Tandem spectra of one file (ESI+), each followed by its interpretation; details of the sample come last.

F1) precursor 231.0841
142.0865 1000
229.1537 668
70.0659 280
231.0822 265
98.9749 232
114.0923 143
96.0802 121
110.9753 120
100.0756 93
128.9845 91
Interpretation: Small ions: 70.0659 C4H8N+. No formula scored well. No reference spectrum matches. Elutes at 0.3 min.

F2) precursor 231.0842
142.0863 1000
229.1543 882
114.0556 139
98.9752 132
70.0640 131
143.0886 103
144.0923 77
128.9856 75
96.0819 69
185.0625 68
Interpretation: Small ions: 96.0819 C6H10N+, 70.0640 C4H8N+. No formula scored well. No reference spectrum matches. Elutes at 0.4 min.

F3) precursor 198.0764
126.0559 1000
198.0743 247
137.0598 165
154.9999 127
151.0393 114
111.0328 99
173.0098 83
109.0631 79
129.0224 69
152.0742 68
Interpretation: Tentative composition C9H12NO4+. (p = 0.62). Elutes at 0.5 min.
Assigned peaks: 126.0559 C6H8NO2+ loss of C3H4O2 | 137.0598 C8H9O2+ loss of CH3NO2 | 151.0393 C8H7O3+ loss of CH5NO

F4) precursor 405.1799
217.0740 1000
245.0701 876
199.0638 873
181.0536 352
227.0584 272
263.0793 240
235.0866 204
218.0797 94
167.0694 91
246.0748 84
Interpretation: Formula candidates: C19H25N4O6+, score 0.09. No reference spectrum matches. Elutes at 1.2 min.

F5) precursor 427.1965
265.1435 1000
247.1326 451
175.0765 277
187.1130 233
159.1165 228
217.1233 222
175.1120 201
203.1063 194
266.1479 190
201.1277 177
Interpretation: Likely formula C21H30O9 ([M+H]+, ion C21H31O9+). (p = 0.89). Elutes at 2.7 min.
Assigned peaks: 159.1165 C12H15+ | 175.0765 C11H11O2+ | 175.1120 C12H15O+ | 187.1130 C13H15O+ | 201.1277 C14H17O+ | 203.1063 C13H15O2+ | 217.1233 C14H17O2+ | 247.1326 C15H19O3+ loss of C6H12O6 | 265.1435 C15H21O4+ loss of C6H10O5

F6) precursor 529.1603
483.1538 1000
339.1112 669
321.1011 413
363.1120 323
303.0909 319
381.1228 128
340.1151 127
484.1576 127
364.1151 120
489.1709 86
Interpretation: Losses from the precursor: CH2O2 to 483.1538. Formula candidates: C24H25N4O10+, score 0.16. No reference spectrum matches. Elutes at 2.8 min.

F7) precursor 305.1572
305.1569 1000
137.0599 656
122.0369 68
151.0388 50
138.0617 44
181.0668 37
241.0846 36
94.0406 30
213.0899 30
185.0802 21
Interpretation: [M+Na]+ of C12H26O7; best candidate, uncertain: Hexaethylene glycol, OCCOCCOCCOCCOCCOCCO. Another ion of the same compound would help confirm this. (p = 0.56). Elutes at 2.9 min.
Assigned peaks: 137.0599 C8H9O2+ loss of C4H17NaO5 | 305.1569 precursor

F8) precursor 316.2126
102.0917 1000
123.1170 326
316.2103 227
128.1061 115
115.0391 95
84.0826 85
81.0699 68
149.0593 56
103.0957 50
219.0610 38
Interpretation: Likely formula C16H29NO5 ([M+H]+, ion C16H30NO5+). Class: Fatty Acyls. (p = 0.89). Elutes at 3.0 min.
Chance of each structure for C16H29NO5 [M+H]+: COC(=O)CCC(=O)OCCN1C(C)(C)CC(O)CC1(C)C, p=0.11 | CC1(C)CC(OC(=O)CCCC(=O)O)CC(C)(C)N1CCO (in silico), p=0.03 | COC(=O)CCC(=O)OC1CC(C)(C)N(CCO)C(C)(C)C1 (in silico), p=0.03 | other, p=0.83
Assigned peaks: 81.0699 C6H9+ | 84.0826 C5H10N+ | 102.0917 C5H12NO+ | 115.0391 C5H7O3+ | 123.1170 C9H15+ loss of C7H15NO5 | 128.1061 C7H14NO+ loss of C9H16O4 | 149.0593 C9H9O2+ loss of C7H21NO3 | 316.2103 precursor

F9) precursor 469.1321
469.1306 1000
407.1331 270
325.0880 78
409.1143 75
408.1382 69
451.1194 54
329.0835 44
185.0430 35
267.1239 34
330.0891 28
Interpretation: Tentatively COc1cc(OC2OC(COC(=O)CC(C)(O)CC(=O)O)C(O)C(O)C2O)ccc1O or a related isomer (C19H26O12, [M+Na]+). Class: Saccharolipids. (p = 0.66). Elutes at 3.1 min.
Chance of each structure for C19H26O12 [M+Na]+: COc1cc(OC2OC(COC(=O)CC(C)(O)CC(=O)O)C(O)C(O)C2O)ccc1O, p=0.66 | other, p=0.34
Assigned peaks: 325.0880 C13H18NaO8+ loss of C6H8O4 | 329.0835 C12H18NaO9+ loss of C7H8O3 | 407.1331 C18H24NaO9+ loss of CH2O3 | 451.1194 C19H24NaO11+ loss of H2O | 469.1306 precursor

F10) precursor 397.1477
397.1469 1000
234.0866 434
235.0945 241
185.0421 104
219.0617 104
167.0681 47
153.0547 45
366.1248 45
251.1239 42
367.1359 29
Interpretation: Tentatively Dihydrosyringin, COc1cc(CCCO)cc(OC)c1OC1OC(CO)C(O)C(O)C1O or a related isomer (C17H26O9, [M+Na]+). Class: Organooxygen compounds. (p = 0.53). Elutes at 3.1 min.
Chance of each structure for C17H26O9 [M+Na]+: Dihydrosyringin, COc1cc(CCCO)cc(OC)c1OC1OC(CO)C(O)C(O)C1O, p=0.53 | other, p=0.47
Assigned peaks: 167.0681 C7H12NaO3+ | 185.0421 C6H10NaO5+ | 219.0617 C10H12NaO4+ loss of C7H14O5 | 235.0945 C11H16NaO4+ loss of C6H10O5 | 251.1239 C12H20NaO4+ loss of C5H6O5 | 367.1359 C16H24NaO8+ loss of CH2O | 397.1469 precursor

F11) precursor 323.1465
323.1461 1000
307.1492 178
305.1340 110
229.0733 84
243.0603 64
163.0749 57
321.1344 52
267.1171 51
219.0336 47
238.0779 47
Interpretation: Tentative composition C15H24NaO6+. A better scan would help confirm this. Elutes at 3.2 min.

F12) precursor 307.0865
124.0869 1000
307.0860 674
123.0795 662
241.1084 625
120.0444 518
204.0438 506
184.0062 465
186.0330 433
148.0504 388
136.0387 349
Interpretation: Likely Cc1cc(C)nc(NS(=O)(=O)c2ccc(NC=O)cc2)n1 (C13H14N4O3S, [M+H]+). Class: Benzene and substituted derivatives. (p = 0.72). Elutes at 3.3 min.
Chance of each structure for C13H14N4O3S [M+H]+: Cc1cc(C)nc(NS(=O)(=O)c2ccc(NC=O)cc2)n1, p=0.72 | other, p=0.28
Assigned peaks: 120.0444 C7H6NO+ (*c1ccc(NC=O)cc1) | 124.0869 C6H10N3+ (*Nc1nc(C)cc(C)n1) | 148.0504 C7H6N3O+ loss of C6H9NO2S | 184.0062 C7H6NO3S+ (*S(=O)(=O)c1ccc(NC=O)cc1) | 186.0330 C6H8N3O2S+ (*S(=O)(=O)Nc1nc(C)cc(C)n1) | 204.0438 C6H10N3O3S+ loss of C7H5N | 241.1084 C13H13N4O+ loss of H2O2S | 307.0860 precursor

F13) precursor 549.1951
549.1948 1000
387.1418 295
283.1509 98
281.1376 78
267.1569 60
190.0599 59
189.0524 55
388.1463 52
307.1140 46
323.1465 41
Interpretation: Tentative composition C25H34NaO12+. A better scan would help confirm this. (p = 0.81). Elutes at 3.5 min.
Assigned peaks: 189.0524 C9H10NaO3+ | 307.1140 C14H20NaO6+ | 387.1418 C19H24NaO7+ loss of C6H10O5 | 549.1948 precursor

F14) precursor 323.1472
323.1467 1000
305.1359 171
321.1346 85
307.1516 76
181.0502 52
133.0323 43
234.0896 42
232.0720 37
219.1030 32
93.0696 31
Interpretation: Tentative composition C15H24NaO6+. A better scan would help confirm this. (p = 0.74). Elutes at 3.5 min.
Assigned peaks: 181.0502 C9H9O4+ loss of C6H15NaO2 | 219.1030 C13H15O3+ loss of C2H9NaO3 | 305.1359 C15H22NaO5+ loss of H2O | 323.1467 precursor

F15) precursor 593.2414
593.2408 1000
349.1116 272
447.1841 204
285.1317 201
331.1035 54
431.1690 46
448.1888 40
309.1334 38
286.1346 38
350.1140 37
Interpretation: Losses from the precursor: C6H10O4 to 447.1841. Formula candidates: C33H37O10+, score 0.32. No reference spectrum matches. Elutes at 3.5 min.

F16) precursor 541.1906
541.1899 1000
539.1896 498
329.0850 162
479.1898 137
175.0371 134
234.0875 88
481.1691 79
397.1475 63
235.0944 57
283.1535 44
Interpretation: Likely formula C23H34O13 ([M+Na]+, ion C23H34NaO13+). Class: Saccharolipids. (p = 0.99). Elutes at 3.6 min.
Chance of each structure for C23H34O13 [M+Na]+: COc1cc(CCCO)cc(OC)c1OC1OC(COC(=O)CC(C)(O)CC(=O)O)C(O)C(O)C1O (in silico), p=0.15 | other, p=0.85
Assigned peaks: 175.0371 C8H8NaO3+ | 235.0944 C11H16NaO4+ | 479.1898 C22H32NaO10+ loss of CH2O3 | 481.1691 C21H30NaO11+ loss of C2H4O2 | 541.1899 precursor

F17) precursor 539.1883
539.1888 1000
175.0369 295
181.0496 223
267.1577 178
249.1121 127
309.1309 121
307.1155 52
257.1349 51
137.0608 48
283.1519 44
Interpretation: Tentative composition C27H32NaO10+. A better scan would help confirm this. (p = 0.73). Elutes at 3.6 min.
Assigned peaks: 137.0608 C8H9O2+ | 175.0369 C8H8NaO3+ | 539.1888 precursor

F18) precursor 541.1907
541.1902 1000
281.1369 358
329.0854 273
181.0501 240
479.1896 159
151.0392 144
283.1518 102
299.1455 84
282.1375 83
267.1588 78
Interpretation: Tentative composition C23H34NaO13+. A better scan would help confirm this. (p = 0.88). Elutes at 3.8 min.
Assigned peaks: 151.0392 C8H7O3+ | 181.0501 C9H9O4+ | 299.1455 C13H24NaO6+ | 479.1896 C22H32NaO10+ loss of CH2O3 | 541.1902 precursor

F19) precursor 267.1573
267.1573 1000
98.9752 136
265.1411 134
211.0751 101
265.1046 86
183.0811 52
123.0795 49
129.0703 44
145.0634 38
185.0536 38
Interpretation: Tentative composition C13H24NaO4+. A better scan would help confirm this. Elutes at 3.8 min.

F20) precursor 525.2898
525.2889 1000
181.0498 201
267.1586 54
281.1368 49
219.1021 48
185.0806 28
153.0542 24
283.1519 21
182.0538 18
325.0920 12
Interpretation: Likely undecaethylene glycol, OCCOCCOCCOCCOCCOCCOCCOCCOCCOCCOCCO (C22H46O12, [M+Na]+). Another ion of the same compound would help confirm this. (p = 0.75). Elutes at 3.8 min.

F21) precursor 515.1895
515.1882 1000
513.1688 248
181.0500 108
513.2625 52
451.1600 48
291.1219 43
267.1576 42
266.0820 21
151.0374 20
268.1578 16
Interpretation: Formula candidates: C22H31N2O12+, score 0.11. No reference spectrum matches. Elutes at 3.8 min.

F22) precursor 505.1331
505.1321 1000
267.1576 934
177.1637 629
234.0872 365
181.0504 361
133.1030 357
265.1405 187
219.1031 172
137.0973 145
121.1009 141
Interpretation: Ion formula C22H26NaO12+; adduct and structure open. Class: Tannins. A better scan would help confirm this. (p = 0.97). Elutes at 3.9 min.
Assigned peaks: 133.1030 C10H13+ | 137.0973 C9H13O+ | 181.0504 C9H9O4+ | 219.1031 C13H15O3+ | 505.1321 precursor

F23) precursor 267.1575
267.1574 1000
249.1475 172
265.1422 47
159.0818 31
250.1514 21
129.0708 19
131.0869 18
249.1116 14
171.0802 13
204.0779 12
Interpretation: Likely formula C13H24O4 ([M+Na]+, ion C13H24NaO4+). (p = 0.82). Elutes at 3.9 min.
Chance of each structure for C13H24O4 [M+Na]+: Brassylic acid, O=C(O)CCCCCCCCCCCC(=O)O, p=0.27 | other, p=0.73
Assigned peaks: 129.0708 C10H9+ loss of C3H15NaO4 | 131.0869 C10H11+ loss of C3H13NaO4 | 249.1475 C13H22NaO3+ loss of H2O | 267.1574 precursor

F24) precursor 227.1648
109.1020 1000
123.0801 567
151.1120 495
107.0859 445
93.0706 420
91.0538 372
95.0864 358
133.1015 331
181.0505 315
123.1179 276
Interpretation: Likely formula C13H22O3 ([M+H]+, ion C13H23O3+). (p = 0.77). Elutes at 4.0 min.
Assigned peaks: 91.0538 C7H7+ loss of C6H16O3 | 93.0706 C7H9+ loss of C6H14O3 | 95.0864 C7H11+ loss of C6H12O3 | 107.0859 C8H11+ loss of C5H12O3 | 109.1020 C8H13+ loss of C5H10O3 | 123.0801 C8H11O+ loss of C5H12O2 | 123.1179 C9H15+ loss of C4H8O3 | 133.1015 C10H13+ loss of C3H10O3 | 151.1120 C10H15O+ loss of C3H8O2

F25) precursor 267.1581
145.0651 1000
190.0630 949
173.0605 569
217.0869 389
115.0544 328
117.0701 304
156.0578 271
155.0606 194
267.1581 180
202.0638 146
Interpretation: Tentative composition C13H24NaO4+. A better scan would help confirm this. Some main peaks are unassigned, so the spectrum may be mixed. Elutes at 4.1 min.

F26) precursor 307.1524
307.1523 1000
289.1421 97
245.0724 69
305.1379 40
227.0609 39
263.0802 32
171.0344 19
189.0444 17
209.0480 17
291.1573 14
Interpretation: Likely formula C15H24O5 ([M+Na]+, ion C15H24NaO5+). Elutes at 4.1 min.

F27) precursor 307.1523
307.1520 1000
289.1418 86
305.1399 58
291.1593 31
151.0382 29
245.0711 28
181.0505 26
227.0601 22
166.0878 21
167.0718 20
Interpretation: Tentative composition C15H24NaO5+. A better scan would help confirm this. Elutes at 4.2 min.

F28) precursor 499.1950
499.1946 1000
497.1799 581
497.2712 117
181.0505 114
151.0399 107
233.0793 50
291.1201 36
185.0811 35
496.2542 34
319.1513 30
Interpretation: Ion formula C25H32NaO9+; adduct and structure open. Another ion of the same compound would help confirm this. Elutes at 4.3 min.

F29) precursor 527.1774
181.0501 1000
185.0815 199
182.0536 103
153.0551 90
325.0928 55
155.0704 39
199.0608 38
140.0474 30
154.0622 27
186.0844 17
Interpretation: Tentatively COc1cc(C(=O)OCC2OC(Oc3cc(OC)c(OC)c(OC)c3)C(O)C(O)C2O)cc(OC)c1O or a related isomer (C24H30O13, [M+H]+). Class: Tannins. (p = 0.53). Elutes at 4.3 min.
Chance of each structure for C24H30O13 [M+H]+: COc1cc(C(=O)OCC2OC(Oc3cc(OC)c(OC)c(OC)c3)C(O)C(O)C2O)cc(OC)c1O, p=0.12 | COc1cc(OC)c(OC2OC(COC(=O)c3cc(OC)c(O)c(OC)c3)C(O)C(O)C2O)c(OC)c1 (in silico), p=0.04 | other, p=0.84
Assigned peaks: 153.0551 C8H9O3+ | 181.0501 C9H9O4+ | 185.0815 C9H13O4+ | 325.0928 C15H17O8+

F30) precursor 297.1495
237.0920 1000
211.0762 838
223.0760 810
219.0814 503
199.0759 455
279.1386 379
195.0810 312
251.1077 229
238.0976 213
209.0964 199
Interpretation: Likely metal adduct ion. (p = 0.77). Elutes at 4.3 min.

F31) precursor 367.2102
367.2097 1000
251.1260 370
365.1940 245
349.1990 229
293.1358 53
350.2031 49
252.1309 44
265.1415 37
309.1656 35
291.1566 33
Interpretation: Tentative composition C20H31O6+. (p = 0.64). Elutes at 4.4 min.
Assigned peaks: 251.1260 C14H19O4+ loss of C6H12O2 | 265.1415 C15H21O4+ loss of C5H10O2 | 349.1990 C20H29O5+ loss of H2O | 367.2097 precursor

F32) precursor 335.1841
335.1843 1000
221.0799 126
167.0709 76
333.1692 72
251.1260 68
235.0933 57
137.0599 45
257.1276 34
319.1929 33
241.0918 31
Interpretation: Tentative composition C17H28NaO5+. A better scan would help confirm this. (p = 0.82). Elutes at 4.4 min.
Chance of each structure for C17H28O5 [M+Na]+: Arteether, CCOC1OC2OC3(C)CCC4C(C)CCC(C1C)C24OO3, p=0.25 | other, p=0.75
Assigned peaks: 137.0599 C8H9O2+ loss of C9H19NaO3 | 167.0709 C9H11O3+ loss of C8H17NaO2 | 221.0799 C10H14NaO4+ loss of C7H14O | 235.0933 C11H16NaO4+ loss of C6H12O | 335.1843 precursor

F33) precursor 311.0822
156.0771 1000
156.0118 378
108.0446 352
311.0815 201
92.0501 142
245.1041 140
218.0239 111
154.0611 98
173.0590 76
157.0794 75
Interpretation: Likely Sulfadimethoxine, COc1cc(NS(=O)(=O)c2ccc(N)cc2)nc(OC)n1 (C12H14N4O4S, [M+H]+). Class: Benzene and substituted derivatives. (p = 0.79). Elutes at 4.4 min.
Chance of each structure for C12H14N4O4S [M+H]+: Sulfadimethoxine, COc1cc(NS(=O)(=O)c2ccc(N)cc2)nc(OC)n1, p=0.79 | sulphamoprine, COc1cc(OC)nc(NS(=O)(=O)c2ccc(N)cc2)n1, p=0.09 | Sulfadoxine, COc1ncnc(NS(=O)(=O)c2ccc(N)cc2)c1OC, p=0.05 | other, p=0.07
Assigned peaks: 92.0501 C6H6N+ (*c1ccc(N)cc1) | 108.0446 C6H6NO+ | 154.0611 C6H8N3O2+ (*Nc1cc(OC)nc(OC)n1) | 156.0118 C6H6NO2S+ (*S(=O)(=O)c1ccc(N)cc1) | 156.0771 C6H10N3O2+ (*Nc1cc(OC)nc(OC)n1) | 218.0239 C6H8N3O4S+ (*S(=O)(=O)Nc1cc(OC)nc(OC)n1) | 245.1041 C12H13N4O2+ loss of H2O2S | 311.0815 precursor

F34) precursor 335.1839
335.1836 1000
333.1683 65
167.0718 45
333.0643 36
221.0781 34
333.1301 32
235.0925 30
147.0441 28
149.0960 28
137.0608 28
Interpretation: Tentative composition C17H28NaO5+. A better scan would help confirm this. (p = 0.83). Elutes at 4.5 min.
Chance of each structure for C17H28O5 [M+Na]+: Arteether, CCOC1OC2OC3(C)CCC4C(C)CCC(C1C)C24OO3, p=0.25 | other, p=0.75
Assigned peaks: 137.0608 C8H9O2+ loss of C9H19NaO3 | 167.0718 C9H11O3+ loss of C8H17NaO2 | 221.0781 C10H14NaO4+ loss of C7H14O | 235.0925 C11H16NaO4+ loss of C6H12O | 335.1836 precursor

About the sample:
Organism: Homo sapiens
Mass spectrometer: maXis
Preparation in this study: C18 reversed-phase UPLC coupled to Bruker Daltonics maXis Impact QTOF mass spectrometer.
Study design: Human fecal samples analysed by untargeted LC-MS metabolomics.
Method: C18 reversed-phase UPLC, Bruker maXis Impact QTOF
Material: feces
Dataset: ONR - Human- QTOF
